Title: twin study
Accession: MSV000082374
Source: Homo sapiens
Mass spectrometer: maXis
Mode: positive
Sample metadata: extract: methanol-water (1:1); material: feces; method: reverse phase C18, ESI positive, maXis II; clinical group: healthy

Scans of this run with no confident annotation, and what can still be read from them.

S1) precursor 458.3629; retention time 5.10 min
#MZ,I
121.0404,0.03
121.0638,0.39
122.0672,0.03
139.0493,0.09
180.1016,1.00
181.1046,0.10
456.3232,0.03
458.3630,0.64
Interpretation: Ion formula probably C29H48NO3+. A better scan would help confirm this.
Peak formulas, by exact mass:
m/z 458.3630 C29H48NO3+ precursor
m/z 180.1016 C10H14NO2+
m/z 121.0638 C8H9O+

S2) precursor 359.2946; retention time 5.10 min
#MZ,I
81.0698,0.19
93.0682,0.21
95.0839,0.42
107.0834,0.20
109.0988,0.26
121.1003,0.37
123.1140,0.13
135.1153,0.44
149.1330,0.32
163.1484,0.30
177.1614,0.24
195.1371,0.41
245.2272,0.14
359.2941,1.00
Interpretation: Ion formula C24H39O2+; adduct and structure open. A better scan would help confirm this.

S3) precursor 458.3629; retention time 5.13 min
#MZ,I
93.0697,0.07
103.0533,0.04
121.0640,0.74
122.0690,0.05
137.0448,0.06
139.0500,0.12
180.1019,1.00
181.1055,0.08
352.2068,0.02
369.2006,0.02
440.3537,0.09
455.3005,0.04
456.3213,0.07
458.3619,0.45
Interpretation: Ion formula probably C29H48NO3+. A better scan would help confirm this.
Peak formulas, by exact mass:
m/z 458.3619 C29H48NO3+ precursor
m/z 180.1019 C10H14NO2+
m/z 121.0640 C8H9O+
m/z 93.0697 C7H9+

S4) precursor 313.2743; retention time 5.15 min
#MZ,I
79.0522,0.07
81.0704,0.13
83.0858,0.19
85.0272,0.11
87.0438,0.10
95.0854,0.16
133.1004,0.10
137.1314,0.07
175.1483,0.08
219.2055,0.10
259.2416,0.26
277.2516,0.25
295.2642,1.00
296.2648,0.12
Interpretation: Ion C19H37O3+, likely [M+H]+ of C19H36O3; structure open.
Peak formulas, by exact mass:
m/z 277.2516 C19H33O+ (loss of 2 H2O)
m/z 259.2416 C19H31+ (loss of 3 H2O)
m/z 137.1314 C10H17+
m/z 133.1004 C10H13+
m/z 95.0854 C7H11+
m/z 87.0438 C4H7O2+
m/z 85.0272 C4H5O2+
m/z 83.0858 C6H11+
m/z 81.0704 C6H9+

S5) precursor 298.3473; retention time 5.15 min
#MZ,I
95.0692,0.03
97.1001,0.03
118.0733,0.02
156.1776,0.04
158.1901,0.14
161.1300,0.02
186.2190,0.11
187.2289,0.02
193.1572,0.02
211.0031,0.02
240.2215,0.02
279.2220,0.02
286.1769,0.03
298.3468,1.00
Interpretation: Ion formula C20H44N+; adduct and structure open.

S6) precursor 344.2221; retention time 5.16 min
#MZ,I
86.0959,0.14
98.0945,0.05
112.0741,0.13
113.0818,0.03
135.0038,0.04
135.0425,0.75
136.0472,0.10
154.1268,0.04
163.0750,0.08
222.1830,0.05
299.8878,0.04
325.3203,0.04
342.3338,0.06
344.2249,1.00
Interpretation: Formula candidates: C21H30NO3+ (score 0.67, explains 52%). The first would be C21H29NO3 as [M+H]+. Assuming C21H30NO3+: fragments: 222.1830 C14H24NO+, 163.0750 C10H11O2+, 135.0425 C8H7O2+, 112.0741 C6H10NO+, 86.0959 C5H12N+. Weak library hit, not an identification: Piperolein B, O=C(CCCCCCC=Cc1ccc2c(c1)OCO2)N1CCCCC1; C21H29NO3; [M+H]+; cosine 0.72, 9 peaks.

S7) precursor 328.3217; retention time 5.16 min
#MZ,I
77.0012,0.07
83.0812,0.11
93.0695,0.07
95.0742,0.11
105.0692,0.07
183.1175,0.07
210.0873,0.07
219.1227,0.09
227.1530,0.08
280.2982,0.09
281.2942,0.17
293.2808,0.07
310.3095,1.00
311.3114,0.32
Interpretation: Ion C20H42NO2+, likely [M+H]+ of C20H41NO2; structure open.
Peak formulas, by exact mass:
m/z 310.3095 C20H40NO+ (loss of H2O)
m/z 293.2808 C20H37O+ (loss of H2O + NH3)
m/z 280.2982 C19H38N+ (loss of CH4O2)
m/z 105.0692 C8H9+
m/z 93.0695 C7H9+
Candidates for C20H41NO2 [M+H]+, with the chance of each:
N,N-Dimethylsphingosine, CCCCCCCCCCCCCC=CC(O)C(CO)N(C)C 0.14
NAE 18:0, CCCCCCCCCCCCCCCCCC(=O)NCCO 0.05
not listed 0.81

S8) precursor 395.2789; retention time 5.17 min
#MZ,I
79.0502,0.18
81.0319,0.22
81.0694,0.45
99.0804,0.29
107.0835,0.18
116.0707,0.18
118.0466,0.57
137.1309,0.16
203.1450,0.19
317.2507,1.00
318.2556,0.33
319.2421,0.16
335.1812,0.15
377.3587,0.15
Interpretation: Ion formula probably C23H39O5+.

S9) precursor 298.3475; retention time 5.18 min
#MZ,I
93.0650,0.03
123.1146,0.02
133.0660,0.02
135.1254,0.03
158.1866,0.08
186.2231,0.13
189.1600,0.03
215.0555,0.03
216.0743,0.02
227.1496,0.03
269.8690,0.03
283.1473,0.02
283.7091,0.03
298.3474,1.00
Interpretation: Ion formula probably C20H44N+. A better scan would help confirm this.

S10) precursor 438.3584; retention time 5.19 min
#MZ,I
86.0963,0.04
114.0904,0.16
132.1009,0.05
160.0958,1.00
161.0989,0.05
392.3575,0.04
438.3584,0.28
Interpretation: Ion C26H48NO4+, likely [M+H]+ of C26H47NO4; structure open. Class: Carboxylic acids and derivatives.
Peak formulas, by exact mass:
m/z 160.0958 C7H14NO3+
m/z 132.1009 C6H14NO2+
m/z 114.0904 C6H12NO+

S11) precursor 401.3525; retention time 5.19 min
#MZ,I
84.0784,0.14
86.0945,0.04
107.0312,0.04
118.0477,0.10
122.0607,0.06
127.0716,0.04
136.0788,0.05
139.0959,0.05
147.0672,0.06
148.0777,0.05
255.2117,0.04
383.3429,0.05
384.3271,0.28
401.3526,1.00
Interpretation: Ion formula probably C26H45N2O+.

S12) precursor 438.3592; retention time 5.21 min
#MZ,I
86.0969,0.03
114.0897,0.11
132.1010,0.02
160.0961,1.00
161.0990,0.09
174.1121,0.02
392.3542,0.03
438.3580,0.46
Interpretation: Ion C26H48NO4+, likely [M+H]+ of C26H47NO4; structure open. Class: Carboxylic acids and derivatives.
Peak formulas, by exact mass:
m/z 438.3580 C26H48NO4+ precursor
m/z 160.0961 C7H14NO3+
m/z 114.0897 C6H12NO+

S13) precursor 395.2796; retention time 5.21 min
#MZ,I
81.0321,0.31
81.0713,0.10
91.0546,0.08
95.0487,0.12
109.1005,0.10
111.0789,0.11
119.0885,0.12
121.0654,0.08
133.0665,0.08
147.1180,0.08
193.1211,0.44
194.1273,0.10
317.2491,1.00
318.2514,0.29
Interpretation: Ion formula probably C23H39O5+.

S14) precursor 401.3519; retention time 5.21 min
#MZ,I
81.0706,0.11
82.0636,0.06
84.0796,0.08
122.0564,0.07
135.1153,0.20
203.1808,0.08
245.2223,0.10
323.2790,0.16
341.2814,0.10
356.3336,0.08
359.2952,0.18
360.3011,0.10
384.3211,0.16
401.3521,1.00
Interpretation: Ion formula probably C26H45N2O+. A better scan would help confirm this.

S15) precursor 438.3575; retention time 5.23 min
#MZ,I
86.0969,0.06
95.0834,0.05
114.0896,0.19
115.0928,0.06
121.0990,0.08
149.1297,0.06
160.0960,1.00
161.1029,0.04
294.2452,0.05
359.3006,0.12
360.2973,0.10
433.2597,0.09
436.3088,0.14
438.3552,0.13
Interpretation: Ion C26H48NO4+, likely [M+H]+ of C26H47NO4; structure open. Class: Carboxylic acids and derivatives. A better scan would help confirm this.
Peak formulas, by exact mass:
m/z 438.3552 C26H48NO4+ precursor
m/z 160.0960 C7H14NO3+
m/z 86.0969 C5H12N+

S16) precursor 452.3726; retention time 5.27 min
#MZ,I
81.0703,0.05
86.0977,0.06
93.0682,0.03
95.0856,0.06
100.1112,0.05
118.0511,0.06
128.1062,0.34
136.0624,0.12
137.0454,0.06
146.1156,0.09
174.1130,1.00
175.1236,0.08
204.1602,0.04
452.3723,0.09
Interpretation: Ion formula probably C27H50NO4+. A better scan would help confirm this.

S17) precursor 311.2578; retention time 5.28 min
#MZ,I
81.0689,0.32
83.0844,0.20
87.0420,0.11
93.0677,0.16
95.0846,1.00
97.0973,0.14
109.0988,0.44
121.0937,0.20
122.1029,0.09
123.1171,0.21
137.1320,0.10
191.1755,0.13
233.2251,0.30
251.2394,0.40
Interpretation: Ion formula C19H35O3+; adduct and structure open. A better scan would help confirm this.
Peak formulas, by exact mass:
m/z 233.2251 C17H29+ (loss of C2H6O3)
m/z 137.1320 C10H17+
m/z 123.1171 C9H15+
m/z 95.0846 C7H11+
m/z 83.0844 C6H11+
m/z 81.0689 C6H9+

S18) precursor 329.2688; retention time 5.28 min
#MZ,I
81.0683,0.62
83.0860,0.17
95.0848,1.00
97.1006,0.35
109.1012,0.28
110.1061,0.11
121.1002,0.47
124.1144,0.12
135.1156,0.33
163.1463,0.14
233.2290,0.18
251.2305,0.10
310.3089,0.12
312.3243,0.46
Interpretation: Tentatively Avocadene 1-acetate, C=CCCCCCCCCCCCC(O)CC(O)COC(C)=O or a related isomer (C19H36O4, [M+H]+). Class: Fatty Acyls.
Peak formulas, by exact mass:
m/z 163.1463 C12H19+
m/z 135.1156 C10H15+
m/z 121.1002 C9H13+
m/z 109.1012 C8H13+
m/z 97.1006 C7H13+
m/z 95.0848 C7H11+
m/z 83.0860 C6H11+
Candidates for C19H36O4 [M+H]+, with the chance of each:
Avocadene 1-acetate, C=CCCCCCCCCCCCC(O)CC(O)COC(C)=O 0.62
[(3R,5R)-1,3-dihydroxyheptadec-16-en-5-yl] acetate, C=CCCCCCCCCCCC(CC(O)CCO)OC(C)=O 0.07
3,5-dihydroxyheptadec-16-enyl acetate, C=CCCCCCCCCCCC(O)CC(O)CCOC(C)=O 0.05
1,5-dihydroxyheptadec-16-en-3-yl acetate, C=CCCCCCCCCCCC(O)CC(CCO)OC(C)=O 0.04
not listed 0.22

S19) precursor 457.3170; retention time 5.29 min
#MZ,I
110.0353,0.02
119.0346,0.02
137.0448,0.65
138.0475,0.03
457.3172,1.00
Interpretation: Ion formula probably C26H41N4O3+.
Peak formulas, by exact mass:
m/z 137.0448 C5H5N4O+

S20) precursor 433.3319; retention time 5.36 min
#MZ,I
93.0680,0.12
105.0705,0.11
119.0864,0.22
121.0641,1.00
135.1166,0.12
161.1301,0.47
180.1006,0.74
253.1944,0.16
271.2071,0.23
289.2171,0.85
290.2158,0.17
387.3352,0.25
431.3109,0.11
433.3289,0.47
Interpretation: Ion formula C27H45O4+; adduct and structure open. A better scan would help confirm this.

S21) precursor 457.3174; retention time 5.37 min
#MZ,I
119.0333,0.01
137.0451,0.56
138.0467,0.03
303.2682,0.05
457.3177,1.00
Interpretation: Ion formula probably C26H41N4O3+.
Peak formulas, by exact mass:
m/z 457.3177 C26H41N4O3+ precursor
m/z 303.2682 C21H35O+
m/z 137.0451 C5H5N4O+

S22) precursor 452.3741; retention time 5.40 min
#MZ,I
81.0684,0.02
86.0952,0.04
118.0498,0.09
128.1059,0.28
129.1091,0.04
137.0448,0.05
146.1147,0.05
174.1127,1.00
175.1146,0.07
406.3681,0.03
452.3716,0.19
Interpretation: Ion formula probably C27H50NO4+. A better scan would help confirm this.
Peak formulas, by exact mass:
m/z 452.3716 C27H50NO4+ precursor
m/z 174.1127 C8H16NO3+
m/z 128.1059 C7H14NO+
m/z 118.0498 C4H8NO3+
m/z 86.0952 C5H12N+

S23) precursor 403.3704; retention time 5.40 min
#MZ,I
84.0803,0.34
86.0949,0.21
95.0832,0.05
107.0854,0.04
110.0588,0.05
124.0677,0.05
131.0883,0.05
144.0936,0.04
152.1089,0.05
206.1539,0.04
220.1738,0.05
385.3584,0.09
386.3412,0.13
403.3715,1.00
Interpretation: Precursor loses NH3 to 386.3412, H2O to 385.3584. Formula candidates: C26H47N2O+ (score 0.72, explains 55%). The first would be C26H46N2O as [M+H]+. Assuming C26H47N2O+: fragments: 386.3412 C26H44NO+, 385.3584 C26H45N2+, 206.1539 C13H20NO+, 110.0588 C6H8NO+, 107.0854 C8H11+, 86.0949 C5H12N+, 84.0803 C5H10N+.

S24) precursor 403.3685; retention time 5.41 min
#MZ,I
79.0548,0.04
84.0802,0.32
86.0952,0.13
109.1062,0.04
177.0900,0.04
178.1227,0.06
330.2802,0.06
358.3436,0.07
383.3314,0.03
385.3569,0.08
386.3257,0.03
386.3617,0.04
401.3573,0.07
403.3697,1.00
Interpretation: Ion formula probably C26H47N2O+.
Peak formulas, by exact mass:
m/z 403.3697 C26H47N2O+ precursor
m/z 386.3617 C26H46N2+•
m/z 385.3569 C26H45N2+ (loss of H2O)
m/z 358.3436 C25H44N+ (loss of CH3NO)
m/z 178.1227 C11H16NO+
m/z 86.0952 C5H12N+
m/z 84.0802 C5H10N+
m/z 79.0548 C6H7+

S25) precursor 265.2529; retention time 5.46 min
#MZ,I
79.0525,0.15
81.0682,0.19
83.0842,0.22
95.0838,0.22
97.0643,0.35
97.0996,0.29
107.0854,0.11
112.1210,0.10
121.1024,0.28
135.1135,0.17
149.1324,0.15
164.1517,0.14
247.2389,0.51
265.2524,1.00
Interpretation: Ion formula C18H33O+; adduct and structure open. A better scan would help confirm this.

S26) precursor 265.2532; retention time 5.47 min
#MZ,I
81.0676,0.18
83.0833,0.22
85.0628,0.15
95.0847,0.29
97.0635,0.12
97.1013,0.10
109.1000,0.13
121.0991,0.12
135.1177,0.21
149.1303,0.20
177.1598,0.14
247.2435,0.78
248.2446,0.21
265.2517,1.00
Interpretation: Ion formula C18H33O+; adduct and structure open. A better scan would help confirm this.

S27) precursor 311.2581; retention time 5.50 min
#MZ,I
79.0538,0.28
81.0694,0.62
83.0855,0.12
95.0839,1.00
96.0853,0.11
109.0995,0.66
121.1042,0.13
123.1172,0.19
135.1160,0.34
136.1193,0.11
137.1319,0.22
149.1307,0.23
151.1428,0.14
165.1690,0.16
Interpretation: Ion formula C19H35O3+; adduct and structure open. Class: Fatty Acyls.
Peak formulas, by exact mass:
m/z 149.1307 C11H17+
m/z 137.1319 C10H17+
m/z 135.1160 C10H15+
m/z 123.1172 C9H15+
m/z 109.0995 C8H13+
m/z 83.0855 C6H11+
m/z 81.0694 C6H9+
m/z 79.0538 C6H7+

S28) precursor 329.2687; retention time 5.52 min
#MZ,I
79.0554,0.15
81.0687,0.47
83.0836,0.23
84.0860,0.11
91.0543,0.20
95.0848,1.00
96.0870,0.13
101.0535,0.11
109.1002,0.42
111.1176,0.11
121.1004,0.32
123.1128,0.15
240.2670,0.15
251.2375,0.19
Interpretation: Tentatively Avocadene 1-acetate, C=CCCCCCCCCCCCC(O)CC(O)COC(C)=O or a related isomer (C19H36O4, [M+H]+). Class: Fatty Acyls.
Peak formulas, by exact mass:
m/z 251.2375 C17H31O+ (loss of C2H6O3)
m/z 121.1004 C9H13+
m/z 109.1002 C8H13+
m/z 95.0848 C7H11+
m/z 91.0543 C7H7+
m/z 81.0687 C6H9+
Candidates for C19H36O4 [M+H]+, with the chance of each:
Avocadene 1-acetate, C=CCCCCCCCCCCCC(O)CC(O)COC(C)=O 0.63
[(3R,5R)-1,3-dihydroxyheptadec-16-en-5-yl] acetate, C=CCCCCCCCCCCC(CC(O)CCO)OC(C)=O 0.07
3,5-dihydroxyheptadec-16-enyl acetate, C=CCCCCCCCCCCC(O)CC(O)CCOC(C)=O 0.05
1,5-dihydroxyheptadec-16-en-3-yl acetate, C=CCCCCCCCCCCC(O)CC(CCO)OC(C)=O 0.04
not listed 0.21

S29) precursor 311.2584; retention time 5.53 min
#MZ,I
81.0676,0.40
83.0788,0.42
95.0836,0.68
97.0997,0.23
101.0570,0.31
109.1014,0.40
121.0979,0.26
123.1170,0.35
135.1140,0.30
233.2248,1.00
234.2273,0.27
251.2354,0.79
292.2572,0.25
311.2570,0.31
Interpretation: Ion formula C19H35O3+; adduct and structure open. Much of the strong signal is not assigned to this ion.
